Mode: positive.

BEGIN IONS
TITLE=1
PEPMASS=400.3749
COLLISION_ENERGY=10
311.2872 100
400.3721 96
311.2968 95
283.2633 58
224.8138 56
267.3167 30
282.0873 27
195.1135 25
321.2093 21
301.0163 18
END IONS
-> Best ion formula, uncertain: C24H50NO3+. This spectrum alone may not be enough to confirm it. Retention 9.1 min.

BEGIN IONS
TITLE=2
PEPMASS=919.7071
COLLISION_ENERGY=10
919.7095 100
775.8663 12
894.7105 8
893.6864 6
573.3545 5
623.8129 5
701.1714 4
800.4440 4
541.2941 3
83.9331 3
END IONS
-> Best ion formula, uncertain: C57H100KO6+. Another ion of the same compound would help confirm this. Retention 9.2 min.

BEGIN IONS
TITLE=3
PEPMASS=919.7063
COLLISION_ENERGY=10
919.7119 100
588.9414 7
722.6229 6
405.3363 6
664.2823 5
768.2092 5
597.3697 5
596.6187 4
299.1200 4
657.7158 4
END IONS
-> Best ion formula, uncertain: C57H100KO6+. Another ion of the same compound would help confirm this. Retention 9.2 min.

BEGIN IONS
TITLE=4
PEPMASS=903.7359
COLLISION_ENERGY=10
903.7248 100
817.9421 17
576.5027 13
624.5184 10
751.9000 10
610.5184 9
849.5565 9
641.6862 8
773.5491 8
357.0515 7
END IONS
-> Best ion formula, uncertain: C59H99O6+. This scan alone may not settle the call. Retention 9.2 min.

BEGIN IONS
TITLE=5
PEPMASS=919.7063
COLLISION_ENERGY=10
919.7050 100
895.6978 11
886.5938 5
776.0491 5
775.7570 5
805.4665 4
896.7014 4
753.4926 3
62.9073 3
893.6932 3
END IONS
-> Best ion formula, uncertain: C57H100KO6+. Another ion of the same compound would help confirm this. Retention 9.2 min.

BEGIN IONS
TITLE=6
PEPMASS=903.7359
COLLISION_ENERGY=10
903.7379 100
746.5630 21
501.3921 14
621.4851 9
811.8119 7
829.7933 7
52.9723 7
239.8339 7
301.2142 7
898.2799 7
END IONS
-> Best ion formula, uncertain: C59H99O6+. This scan alone may not settle the call. Retention 9.2 min.

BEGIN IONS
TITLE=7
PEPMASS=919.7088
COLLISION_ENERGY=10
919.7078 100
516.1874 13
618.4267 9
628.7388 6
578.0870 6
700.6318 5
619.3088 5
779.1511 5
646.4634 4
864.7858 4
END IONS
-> The ion is C57H100KO6+. Another ion of the same compound would help confirm this. Retention 9.2 min.

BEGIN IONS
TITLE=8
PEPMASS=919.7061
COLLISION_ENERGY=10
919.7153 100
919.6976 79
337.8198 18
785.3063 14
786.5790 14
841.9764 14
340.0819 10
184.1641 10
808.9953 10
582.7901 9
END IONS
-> Best ion formula, uncertain: C57H100KO6+. Another ion of the same compound would help confirm this. Retention 9.3 min.

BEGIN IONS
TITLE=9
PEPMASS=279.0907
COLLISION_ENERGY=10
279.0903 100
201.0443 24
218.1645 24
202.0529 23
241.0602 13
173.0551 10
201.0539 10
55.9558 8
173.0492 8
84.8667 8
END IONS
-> The ion is C18H16OP+. Retention 9.3 min.

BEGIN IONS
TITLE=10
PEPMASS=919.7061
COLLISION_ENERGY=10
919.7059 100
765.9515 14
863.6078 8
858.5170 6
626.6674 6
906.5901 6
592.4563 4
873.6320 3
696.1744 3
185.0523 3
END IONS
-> Best ion formula, uncertain: C57H100KO6+. Another ion of the same compound would help confirm this. Retention 9.3 min.

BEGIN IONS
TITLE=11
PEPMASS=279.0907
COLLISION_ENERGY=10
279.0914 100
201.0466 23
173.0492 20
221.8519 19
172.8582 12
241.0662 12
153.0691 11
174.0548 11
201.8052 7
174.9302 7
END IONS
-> Tentatively Triphenylphosphine oxide, O=P(c1ccccc1)(c1ccccc1)c1ccccc1 (C18H15OP, [M+H]+). Retention 9.3 min.

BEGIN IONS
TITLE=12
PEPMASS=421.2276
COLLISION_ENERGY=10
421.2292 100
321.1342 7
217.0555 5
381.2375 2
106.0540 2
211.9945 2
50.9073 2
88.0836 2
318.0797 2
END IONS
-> Best ion formula, uncertain: C18H39NaO7P+. Another ion of the same compound would help confirm this. Retention 9.3 min.

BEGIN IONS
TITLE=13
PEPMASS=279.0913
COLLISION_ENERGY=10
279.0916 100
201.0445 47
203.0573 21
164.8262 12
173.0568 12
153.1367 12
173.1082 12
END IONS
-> The ion is C18H16OP+. This scan alone may not settle the call. Retention 9.3 min.

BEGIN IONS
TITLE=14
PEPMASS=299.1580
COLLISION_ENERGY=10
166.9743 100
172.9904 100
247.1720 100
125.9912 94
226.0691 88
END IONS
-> The ion is C12H28O6P+. May be an in-source fragment. Much of the strong signal is not assigned to this ion. Retention 9.3 min.

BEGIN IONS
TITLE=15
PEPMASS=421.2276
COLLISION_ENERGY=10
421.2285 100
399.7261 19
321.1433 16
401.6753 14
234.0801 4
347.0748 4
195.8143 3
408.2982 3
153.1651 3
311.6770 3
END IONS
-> The ion is C18H39NaO7P+. Another ion of the same compound would help confirm this. Retention 9.3 min.

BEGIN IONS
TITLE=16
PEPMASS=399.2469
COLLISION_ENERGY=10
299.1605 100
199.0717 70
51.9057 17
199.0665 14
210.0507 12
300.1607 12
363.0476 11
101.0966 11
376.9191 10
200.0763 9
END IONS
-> [M+H]+ of C18H39O7P; a weak lead is Tri(butoxyethyl)phosphate, CCCCOCCOP(=O)(OCCOCCCC)OCCOCCCC or something close to it. Class: Organic phosphoric acids and derivatives. Retention 9.3 min.
Structure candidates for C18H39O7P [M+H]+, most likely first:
  Tri(butoxyethyl)phosphate, CCCCOCCOP(=O)(OCCOCCCC)OCCOCCCC, p=70%
  tris[1-(2-methylpropoxy)ethyl] phosphate, CC(C)COC(C)OP(=O)(OC(C)OCC(C)C)OC(C)OCC(C)C, p=8%
  something else, p=22%
Peak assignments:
  101.0966 C6H13O+
  199.0717 C6H16O5P+
  299.1605 C12H28O6P+ loss of C6H12O

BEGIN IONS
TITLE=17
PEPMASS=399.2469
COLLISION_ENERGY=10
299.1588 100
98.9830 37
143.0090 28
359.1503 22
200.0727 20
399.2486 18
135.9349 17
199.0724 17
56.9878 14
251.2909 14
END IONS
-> [M+H]+ of C18H39O7P; a weak lead is Tri(butoxyethyl)phosphate, CCCCOCCOP(=O)(OCCOCCCC)OCCOCCCC or something close to it. Class: Organic phosphoric acids and derivatives. Retention 9.3 min.
Structure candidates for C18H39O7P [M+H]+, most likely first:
  Tri(butoxyethyl)phosphate, CCCCOCCOP(=O)(OCCOCCCC)OCCOCCCC, p=58%
  tris[1-(2-methylpropoxy)ethyl] phosphate, CC(C)COC(C)OP(=O)(OC(C)OCC(C)C)OC(C)OCC(C)C, p=11%
  tris(1-propoxypropyl) phosphate, CCCOC(CC)OP(=O)(OC(CC)OCCC)OC(CC)OCCC, p=7%
  something else, p=24%
Peak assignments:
  98.9830 H4O4P+
  143.0090 C2H8O5P+
  199.0724 C6H16O5P+
  299.1588 C12H28O6P+ loss of C6H12O
  399.2486 C18H40O7P+ (precursor)

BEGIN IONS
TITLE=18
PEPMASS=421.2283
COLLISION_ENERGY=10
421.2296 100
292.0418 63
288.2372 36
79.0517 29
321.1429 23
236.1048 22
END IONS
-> Best ion formula, uncertain: C18H39NaO7P+. Another ion of the same compound would help confirm this. Retention 9.3 min.

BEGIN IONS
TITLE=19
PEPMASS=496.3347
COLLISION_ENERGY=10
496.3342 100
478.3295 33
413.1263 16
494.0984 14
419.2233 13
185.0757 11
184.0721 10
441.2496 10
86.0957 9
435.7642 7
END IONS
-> Best ion formula, uncertain: C24H51NO7P+. Retention 9.3 min.

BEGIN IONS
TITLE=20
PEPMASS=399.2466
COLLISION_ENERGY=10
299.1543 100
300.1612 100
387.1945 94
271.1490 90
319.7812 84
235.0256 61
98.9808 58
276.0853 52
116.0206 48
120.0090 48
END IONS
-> Best ion formula, uncertain: C18H40O7P+. This scan alone may not settle the call. Much of the strong signal is not assigned to this ion. Retention 9.4 min.

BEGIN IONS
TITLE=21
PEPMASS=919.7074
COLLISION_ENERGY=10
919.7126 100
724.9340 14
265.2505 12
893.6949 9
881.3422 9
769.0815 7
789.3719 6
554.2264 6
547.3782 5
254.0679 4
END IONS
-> Best ion formula, uncertain: C57H100KO6+. Another ion of the same compound would help confirm this. Retention 9.4 min.

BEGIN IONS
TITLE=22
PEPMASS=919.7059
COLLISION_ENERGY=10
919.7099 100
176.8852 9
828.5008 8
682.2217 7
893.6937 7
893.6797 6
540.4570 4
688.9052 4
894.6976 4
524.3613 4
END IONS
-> Best ion formula, uncertain: C57H100KO6+. Another ion of the same compound would help confirm this. Retention 9.4 min.

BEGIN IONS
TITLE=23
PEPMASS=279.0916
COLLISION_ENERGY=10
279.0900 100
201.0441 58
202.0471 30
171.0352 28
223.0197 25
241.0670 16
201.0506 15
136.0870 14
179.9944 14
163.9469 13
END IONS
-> The ion is C18H16OP+. Much of the strong signal is not assigned to this ion. Retention 9.4 min.

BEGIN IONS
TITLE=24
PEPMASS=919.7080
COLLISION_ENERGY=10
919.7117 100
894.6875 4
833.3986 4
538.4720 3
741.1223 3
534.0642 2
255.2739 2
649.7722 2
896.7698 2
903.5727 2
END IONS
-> Best ion formula, uncertain: C57H100KO6+. Another ion of the same compound would help confirm this. Retention 9.4 min.

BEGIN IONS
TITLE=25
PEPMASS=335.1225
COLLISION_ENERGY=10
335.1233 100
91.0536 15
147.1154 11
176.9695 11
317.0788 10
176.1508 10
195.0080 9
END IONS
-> Best ion formula, uncertain: C19H20NaO4+. Retention 9.5 min.
Structure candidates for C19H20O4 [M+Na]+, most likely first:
  Benzyl butyl phthalate, CCCCOC(=O)c1ccccc1C(=O)OCc1ccccc1, p=47%
  something else, p=53%
Peak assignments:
  91.0536 C7H7+
  147.1154 C11H15+ loss of C8H5NaO4
  335.1233 C19H20NaO4+ (precursor)

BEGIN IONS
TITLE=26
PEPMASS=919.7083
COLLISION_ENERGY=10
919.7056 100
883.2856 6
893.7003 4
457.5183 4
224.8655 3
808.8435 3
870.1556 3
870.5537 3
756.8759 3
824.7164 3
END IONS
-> The ion is C57H100KO6+. Another ion of the same compound would help confirm this. Retention 9.5 min.

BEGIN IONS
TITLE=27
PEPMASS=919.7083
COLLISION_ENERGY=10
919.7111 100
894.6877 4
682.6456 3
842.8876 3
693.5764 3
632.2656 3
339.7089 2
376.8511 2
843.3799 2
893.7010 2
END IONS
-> The ion is C57H100KO6+. Another ion of the same compound would help confirm this. Retention 9.5 min.

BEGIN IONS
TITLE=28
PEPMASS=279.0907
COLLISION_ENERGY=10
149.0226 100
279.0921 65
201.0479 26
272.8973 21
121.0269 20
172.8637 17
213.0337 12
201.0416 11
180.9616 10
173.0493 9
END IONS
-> Best ion formula, uncertain: C18H16OP+. This scan alone may not settle the call. Much of the strong signal is not assigned to this ion. Retention 9.5 min.

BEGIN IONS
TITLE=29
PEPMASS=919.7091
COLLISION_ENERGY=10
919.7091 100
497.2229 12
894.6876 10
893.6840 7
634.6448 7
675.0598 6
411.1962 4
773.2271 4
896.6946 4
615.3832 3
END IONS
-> Best ion formula, uncertain: C57H100KO6+. Another ion of the same compound would help confirm this. Retention 9.5 min.

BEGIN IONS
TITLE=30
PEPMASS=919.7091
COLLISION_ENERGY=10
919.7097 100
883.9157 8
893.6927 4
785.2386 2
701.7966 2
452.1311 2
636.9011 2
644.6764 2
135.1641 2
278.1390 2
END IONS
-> Best ion formula, uncertain: C57H100KO6+. Another ion of the same compound would help confirm this. Retention 9.5 min.

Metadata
Acquired on: Waters SYNAPT G2-S
